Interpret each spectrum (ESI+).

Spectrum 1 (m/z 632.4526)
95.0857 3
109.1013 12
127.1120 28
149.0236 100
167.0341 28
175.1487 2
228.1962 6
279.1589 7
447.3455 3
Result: Formula candidates: C37H62NO7+ (95% of fragment height). If C37H62NO7+: main product ions: 279.1589 C16H23O4+, 228.1962 C13H26NO2+, 167.0341 C8H7O4+, 149.0236 C8H5O3+, 127.1120 C8H15O+, 109.1013 C8H13+. RT 11.9 min.

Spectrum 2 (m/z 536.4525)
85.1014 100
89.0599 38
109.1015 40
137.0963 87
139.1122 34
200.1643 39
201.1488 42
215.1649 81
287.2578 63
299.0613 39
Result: Ion formula probably C29H62NO7+. RT 12.0 min.
Peak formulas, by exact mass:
287.2578: C17H35O3+
215.1649: C12H23O3+
201.1488: C11H21O3+
200.1643: C11H22NO2+
139.1122: C9H15O+
137.0963: C9H13O+
109.1015: C8H13+
85.1014: C6H13+

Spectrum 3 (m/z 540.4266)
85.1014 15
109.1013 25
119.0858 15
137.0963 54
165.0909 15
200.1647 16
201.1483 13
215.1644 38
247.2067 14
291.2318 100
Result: Ion formula probably C31H58NO6+. RT 11.8 min.
Peak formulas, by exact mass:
291.2318: C19H31O2+
247.2067: C17H27O+
215.1644: C12H23O3+
201.1483: C11H21O3+
200.1647: C11H22NO2+
165.0909: C10H13O2+
137.0963: C9H13O+
119.0858: C9H11+
109.1013: C8H13+
85.1014: C6H13+

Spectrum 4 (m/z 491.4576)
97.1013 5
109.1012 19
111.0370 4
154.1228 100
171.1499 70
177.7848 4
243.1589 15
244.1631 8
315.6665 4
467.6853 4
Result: Likely formula C31H58N2O2 ([M+H]+, ion C31H59N2O2+). RT 12.0 min.
Peak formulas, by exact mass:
171.1499: C9H19N2O+
154.1228: C9H16NO+
109.1012: C8H13+
97.1013: C7H13+

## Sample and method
Mass spectrometer: Q-Exactive
Run type: blank
Method: Q-Exactive LC-MS/MS
Data set: DOM Scripps Pier - 02162016
Repository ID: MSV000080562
